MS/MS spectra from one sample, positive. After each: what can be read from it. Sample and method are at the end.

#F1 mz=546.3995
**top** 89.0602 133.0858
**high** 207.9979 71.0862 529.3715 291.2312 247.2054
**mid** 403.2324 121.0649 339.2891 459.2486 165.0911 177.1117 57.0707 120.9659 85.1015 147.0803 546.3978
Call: [M+NH4]+ of C29H52O8; best candidate, uncertain: CCCCCCCCCc1ccc(OCCOCCOCCOCCOCCOCCOCCO)cc1. Likely class: Phenol ethers. Observed at 533 s. Collision energy 30.
Peaks: m/z 57.0707 C4H9+; m/z 71.0862 C5H11+; m/z 85.1015 C6H13+; m/z 121.0649 C8H9O+; m/z 147.0803 C10H11O+; m/z 165.0911 C10H13O2+; m/z 247.2054 C17H27O+; m/z 546.3978 precursor
Chance of each structure for C29H52O8 [M+NH4]+: 0.53 CCCCCCCCCc1ccc(OCCOCCOCCOCCOCCOCCOCCO)cc1; 0.09 CCCCCCC(C)(C)c1ccc(OCCOCCOCCOCCOCCOCCOCCO)cc1; 0.04 CCC(C)CCC(CC)c1ccc(OCCOCCOCCOCCOCCOCCOCCO)cc1; 0.34 not listed

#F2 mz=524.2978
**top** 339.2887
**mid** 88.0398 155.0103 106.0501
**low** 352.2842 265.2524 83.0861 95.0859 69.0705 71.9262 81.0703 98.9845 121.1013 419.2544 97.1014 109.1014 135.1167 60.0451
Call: Ion formula C24H47NO9P+; adduct and structure open. Observed at 534 s. Collision energy 30.

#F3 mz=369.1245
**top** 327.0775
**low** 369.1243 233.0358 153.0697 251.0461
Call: [M+H]+ of C21H21O4P; best candidate, uncertain: 2-Isopropylphenyl diphenyl phosphate, CC(C)c1ccccc1OP(=O)(Oc1ccccc1)Oc1ccccc1. Observed at 534 s. Collision energy 30.

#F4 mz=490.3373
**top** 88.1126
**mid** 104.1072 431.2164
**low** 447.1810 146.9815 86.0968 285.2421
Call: Ranked ion formulas (unconfirmed): C25H48NO8+ 0.62. Low-mass fragments fit 104.1072 C5H14NO+, 88.1126 C5H14N+. Observed at 534 s. Collision energy 30.

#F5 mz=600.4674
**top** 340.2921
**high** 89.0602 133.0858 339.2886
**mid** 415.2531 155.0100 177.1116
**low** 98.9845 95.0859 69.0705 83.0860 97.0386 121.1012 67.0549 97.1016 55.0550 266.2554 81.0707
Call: Ion formula probably C30H66NO10+. The spectrum may be mixed. Observed at 535 s. Collision energy 30.

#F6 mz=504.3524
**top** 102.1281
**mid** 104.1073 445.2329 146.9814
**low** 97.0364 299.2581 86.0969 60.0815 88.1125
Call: Ranked ion formulas (unconfirmed): C26H50NO8+ 0.83. If C26H50NO8+: peaks explained: 299.2581 C18H35O3+, 104.1073 C5H14NO+, 102.1281 C6H16N+, 86.0969 C5H12N+. Observed at 536 s. Collision energy 30.

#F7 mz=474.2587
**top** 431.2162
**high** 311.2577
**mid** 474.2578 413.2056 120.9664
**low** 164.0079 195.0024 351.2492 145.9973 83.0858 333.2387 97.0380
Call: Ion formula C21H42NNaO7P+; adduct and structure open. Observed at 537 s. Collision energy 30.

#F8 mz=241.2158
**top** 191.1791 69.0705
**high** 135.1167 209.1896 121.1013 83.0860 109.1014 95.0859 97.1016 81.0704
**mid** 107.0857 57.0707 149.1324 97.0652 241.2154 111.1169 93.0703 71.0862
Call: Ion C15H29O2+, likely [M+H]+ of C15H28O2; structure open. Likely class: Fatty Acyls. Observed at 538 s. Collision energy 30.
Peaks: m/z 57.0707 C4H9+; m/z 69.0705 C5H9+; m/z 71.0862 C5H11+; m/z 81.0704 C6H9+; m/z 83.0860 C6H11+; m/z 93.0703 C7H9+; m/z 95.0859 C7H11+; m/z 97.0652 C6H9O+; m/z 97.1016 C7H13+; m/z 107.0857 C8H11+; m/z 109.1014 C8H13+; m/z 111.1169 C8H15+; m/z 121.1013 C9H13+; m/z 191.1791 C14H23+ (CH6O2 lost); m/z 209.1896 C14H25O+ (CH4O lost); m/z 241.2154 precursor

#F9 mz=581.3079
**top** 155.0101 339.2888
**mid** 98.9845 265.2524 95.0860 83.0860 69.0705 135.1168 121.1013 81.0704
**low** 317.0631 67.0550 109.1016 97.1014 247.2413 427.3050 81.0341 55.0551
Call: A weak lead: LPI 18:1, C27H51O12P, [M+H-H2O]+. Observed at 539 s. Collision energy 30.
Peaks: m/z 55.0551 C4H7+; m/z 67.0550 C5H7+; m/z 69.0705 C5H9+; m/z 81.0341 C5H5O+; m/z 81.0704 C6H9+; m/z 83.0860 C6H11+; m/z 95.0860 C7H11+; m/z 97.1014 C7H13+; m/z 98.9845 H4O4P+; m/z 109.1016 C8H13+; m/z 121.1013 C9H13+; m/z 135.1168 C10H15+; m/z 155.0101 C3H8O5P+; m/z 265.2524 C18H33O+; m/z 317.0631 C9H18O10P+

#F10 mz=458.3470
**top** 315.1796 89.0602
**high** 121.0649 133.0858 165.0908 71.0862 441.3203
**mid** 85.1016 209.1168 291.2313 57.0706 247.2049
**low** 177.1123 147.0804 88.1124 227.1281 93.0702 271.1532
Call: Ion formula C25H48NO6+; adduct and structure open. Likely class: Benzene and substituted derivatives. Observed at 543 s. Collision energy 30.
Peaks: m/z 57.0706 C4H9+; m/z 71.0862 C5H11+; m/z 85.1016 C6H13+; m/z 93.0702 C7H9+; m/z 121.0649 C8H9O+; m/z 147.0804 C10H11O+; m/z 165.0908 C10H13O2+; m/z 209.1168 C12H17O3+; m/z 227.1281 C12H19O4+

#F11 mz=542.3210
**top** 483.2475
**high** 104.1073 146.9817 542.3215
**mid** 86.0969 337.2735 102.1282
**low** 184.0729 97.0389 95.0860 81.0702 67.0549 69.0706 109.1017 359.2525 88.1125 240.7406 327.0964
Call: Ion formula C26H50NNaO7P+; adduct and structure open. Likely class: Glycerophospholipids. Observed at 544 s. Collision energy 30.
Peaks: m/z 67.0549 C5H7+; m/z 81.0702 C6H9+; m/z 86.0969 C5H12N+; m/z 95.0860 C7H11+; m/z 102.1282 C6H16N+; m/z 104.1073 C5H14NO+; m/z 146.9817 C2H5NaO4P+; m/z 337.2735 C21H37O3+; m/z 542.3215 precursor

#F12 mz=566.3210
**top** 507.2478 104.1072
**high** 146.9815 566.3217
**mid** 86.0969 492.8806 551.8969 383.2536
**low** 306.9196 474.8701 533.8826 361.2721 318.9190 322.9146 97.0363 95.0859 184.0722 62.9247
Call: Ion formula C28H50NNaO7P+; adduct and structure open. Likely class: Glycerophospholipids. Observed at 545 s. Collision energy 30.
Peaks: m/z 86.0969 C5H12N+; m/z 104.1072 C5H14NO+; m/z 146.9815 C2H5NaO4P+; m/z 361.2721 C21H38NaO3+; m/z 566.3217 precursor

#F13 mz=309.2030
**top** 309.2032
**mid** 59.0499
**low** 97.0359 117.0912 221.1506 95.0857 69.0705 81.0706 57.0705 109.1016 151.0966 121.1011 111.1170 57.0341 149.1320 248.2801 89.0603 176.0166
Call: [M+Na]+ of C16H30O4; best candidate, uncertain: 2,2,4-Trimethyl-1,3-pentadienol diisobutyrate, CC(C)C(=O)OCC(C)(C)C(OC(=O)C(C)C)C(C)C. Observed at 546 s. Collision energy 30.
Peaks: m/z 57.0341 C3H5O+; m/z 57.0705 C4H9+; m/z 59.0499 C3H7O+; m/z 69.0705 C5H9+; m/z 81.0706 C6H9+; m/z 95.0857 C7H11+; m/z 109.1016 C8H13+; m/z 111.1170 C8H15+; m/z 117.0912 C6H13O2+; m/z 121.1011 C9H13+; m/z 149.1320 C11H17+; m/z 151.0966 C6H15O4+; m/z 309.2032 precursor
Chance of each structure for C16H30O4 [M+Na]+: 0.62 2,2,4-Trimethyl-1,3-pentadienol diisobutyrate, CC(C)C(=O)OCC(C)(C)C(OC(=O)C(C)C)C(C)C; 0.06 (3-butanoyloxy-2,2,4-trimethylpentyl) butanoate, CCCC(=O)OCC(C)(C)C(OC(=O)CCC)C(C)C; 0.06 2,4,4-trimethylpentane-1,3-diyl bis(2-methylpropanoate), CC(C)C(=O)OCC(C)C(OC(=O)C(C)C)C(C)(C)C; 0.26 not listed

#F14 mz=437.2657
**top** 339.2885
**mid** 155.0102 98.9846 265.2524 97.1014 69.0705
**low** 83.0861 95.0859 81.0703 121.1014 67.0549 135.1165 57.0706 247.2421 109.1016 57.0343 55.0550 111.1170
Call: Ion formula C21H42O7P+; adduct and structure open. Observed at 548 s. Collision energy 30.

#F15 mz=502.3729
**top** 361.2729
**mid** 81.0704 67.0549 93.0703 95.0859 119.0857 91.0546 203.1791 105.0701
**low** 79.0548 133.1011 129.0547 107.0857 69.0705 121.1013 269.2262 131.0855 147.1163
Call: Ion formula C27H52NO7+; adduct and structure open. This scan alone may not settle the call. Some main peaks are unassigned, so the spectrum may be mixed. The spectrum may be mixed. Observed at 550 s. Collision energy 30.

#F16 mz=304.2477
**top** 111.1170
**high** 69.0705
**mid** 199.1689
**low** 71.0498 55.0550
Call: Likely 2,2,4-Trimethyl-1,3-pentadienol diisobutyrate, CC(C)C(=O)OCC(C)(C)C(OC(=O)C(C)C)C(C)C (C16H30O4, [M+NH4]+). Likely class: Carboxylic acids and derivatives. Observed at 551 s. Collision energy 30.
Peaks: m/z 69.0705 C5H9+; m/z 111.1170 C8H15+; m/z 199.1689 C12H23O2+
Chance of each structure for C16H30O4 [M+NH4]+: 0.87 2,2,4-Trimethyl-1,3-pentadienol diisobutyrate, CC(C)C(=O)OCC(C)(C)C(OC(=O)C(C)C)C(C)C; 0.04 (3-butanoyloxy-2,2,4-trimethylpentyl) butanoate, CCCC(=O)OCC(C)(C)C(OC(=O)CCC)C(C)C; 0.09 not listed

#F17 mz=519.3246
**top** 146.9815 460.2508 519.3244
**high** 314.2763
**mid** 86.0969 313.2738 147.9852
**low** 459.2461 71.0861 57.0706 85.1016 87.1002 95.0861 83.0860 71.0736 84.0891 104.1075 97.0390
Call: Ion formula C24H50NNaO7P+; adduct and structure open. What was isolated is the M+1 isotope of that ion. Observed at 552 s. Collision energy 30.

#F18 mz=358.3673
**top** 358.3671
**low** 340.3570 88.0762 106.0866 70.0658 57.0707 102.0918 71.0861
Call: Ion formula C22H48NO2+; adduct and structure open. Observed at 553 s. Collision energy 30.
Peaks: m/z 57.0707 C4H9+; m/z 71.0861 C5H11+; m/z 358.3671 precursor

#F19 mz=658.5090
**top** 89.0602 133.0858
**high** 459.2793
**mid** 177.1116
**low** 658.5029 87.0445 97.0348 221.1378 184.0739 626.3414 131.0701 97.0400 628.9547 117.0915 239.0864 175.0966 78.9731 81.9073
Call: Ion C33H72NO11+, likely [M+NH4]+ of C33H68O11; structure open. Likely class: Organooxygen compounds. Observed at 556 s. Collision energy 30.
Peaks: m/z 87.0445 C4H7O2+; m/z 89.0602 C4H9O2+; m/z 133.0858 C6H13O3+; m/z 177.1116 C8H17O4+
Chance of each structure for C33H68O11 [M+NH4]+: 0.23 C13-Alcohol-10-ethoxylate, CCCCCCCCCCCCCOCCOCCOCCOCCOCCOCCOCCOCCOCCOCCO; 0.20 CCCCCCCCCCCC(C)OCCOCCOCCOCCOCCOCCOCCOCCOCCOCCO; 0.05 CC(C)CCCCCCCCCCOCCOCCOCCOCCOCCOCCOCCOCCOCCOCCO; 0.52 not listed

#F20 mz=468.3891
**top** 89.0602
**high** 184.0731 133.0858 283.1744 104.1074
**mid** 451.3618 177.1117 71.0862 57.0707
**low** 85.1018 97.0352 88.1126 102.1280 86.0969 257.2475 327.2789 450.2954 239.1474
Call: Low-mass fragments fit 133.0858 C6H13O3+, 104.1074 C5H14NO+, 102.1280 C6H16N+, 89.0602 C4H9O2+, 88.1126 C5H14N+, 86.0969 C5H12N+, 85.1018 C6H13+. Commonly read as 133.0858 (polyethylene glycol unit), 104.1074 (choline), 89.0602 (polyethylene glycol unit), though other structures fit. Observed at 556 s. Collision energy 30.

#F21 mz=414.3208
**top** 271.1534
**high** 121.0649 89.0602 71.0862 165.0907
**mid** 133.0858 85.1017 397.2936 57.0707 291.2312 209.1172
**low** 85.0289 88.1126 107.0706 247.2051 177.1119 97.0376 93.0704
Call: Ion formula C23H44NO5+; adduct and structure open. Observed at 558 s. Collision energy 30.
Peaks: m/z 57.0707 C4H9+; m/z 71.0862 C5H11+; m/z 85.0289 C4H5O2+; m/z 85.1017 C6H13+; m/z 93.0704 C7H9+; m/z 107.0706 C4H11O3+; m/z 121.0649 C8H9O+; m/z 165.0907 C10H13O2+; m/z 209.1172 C12H17O3+

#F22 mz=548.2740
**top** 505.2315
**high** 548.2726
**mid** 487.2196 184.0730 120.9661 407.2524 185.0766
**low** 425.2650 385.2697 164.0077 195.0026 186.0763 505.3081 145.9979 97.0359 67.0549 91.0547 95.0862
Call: Ion formula C27H44NNaO7P+; adduct and structure open. Observed at 558 s. Collision energy 30.

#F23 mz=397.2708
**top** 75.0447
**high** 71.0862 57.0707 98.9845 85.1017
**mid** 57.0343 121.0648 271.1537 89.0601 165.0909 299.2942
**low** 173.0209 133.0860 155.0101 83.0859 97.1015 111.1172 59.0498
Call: A weak lead: LPA O-16:0, C19H41O6P, [M+H]+. Observed at 559 s. Collision energy 30.
Peaks: m/z 57.0343 C3H5O+; m/z 57.0707 C4H9+; m/z 59.0498 C3H7O+; m/z 71.0862 C5H11+; m/z 75.0447 C3H7O2+; m/z 83.0859 C6H11+; m/z 85.1017 C6H13+; m/z 89.0601 C4H9O2+; m/z 97.1015 C7H13+; m/z 98.9845 H4O4P+; m/z 111.1172 C8H15+; m/z 121.0648 C8H9O+; m/z 133.0860 C6H13O3+; m/z 155.0101 C3H8O5P+; m/z 165.0909 C10H13O2+; m/z 173.0209 C3H10O6P+; m/z 299.2942 C19H39O2+ (H3PO4 lost)

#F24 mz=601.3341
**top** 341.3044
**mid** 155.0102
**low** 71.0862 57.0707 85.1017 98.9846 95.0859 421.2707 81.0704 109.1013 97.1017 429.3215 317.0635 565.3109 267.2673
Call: Ion formula C27H54O12P+; adduct and structure open. Observed at 563 s. Collision energy 30.

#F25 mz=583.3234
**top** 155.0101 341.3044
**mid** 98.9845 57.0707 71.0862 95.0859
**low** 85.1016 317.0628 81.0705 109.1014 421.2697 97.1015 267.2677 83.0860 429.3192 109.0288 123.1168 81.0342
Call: Probably LPI 18:0, C27H53O12P, as [M+H-H2O]+. Observed at 564 s. Collision energy 30.
Peaks: m/z 57.0707 C4H9+; m/z 71.0862 C5H11+; m/z 81.0705 C6H9+; m/z 83.0860 C6H11+; m/z 85.1016 C6H13+; m/z 95.0859 C7H11+; m/z 97.1015 C7H13+; m/z 98.9845 H4O4P+; m/z 109.0288 C6H5O2+; m/z 109.1014 C8H13+; m/z 155.0101 C3H8O5P+

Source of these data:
Sample origin: Mus musculus
Acquired on: Thermo Q Exactive Plus Orbitrap
Sample: time: 48 hours after transfection; strain: N2A Piezo1 knockout cell line; method: positive ionization, reversed phase lipidomics; material: Neuro2A cells; chromatography: Reversed phase; Agilent InfinityLab Poroshell 120 EC-C18 (100 x 3mm,2.7um)
Project: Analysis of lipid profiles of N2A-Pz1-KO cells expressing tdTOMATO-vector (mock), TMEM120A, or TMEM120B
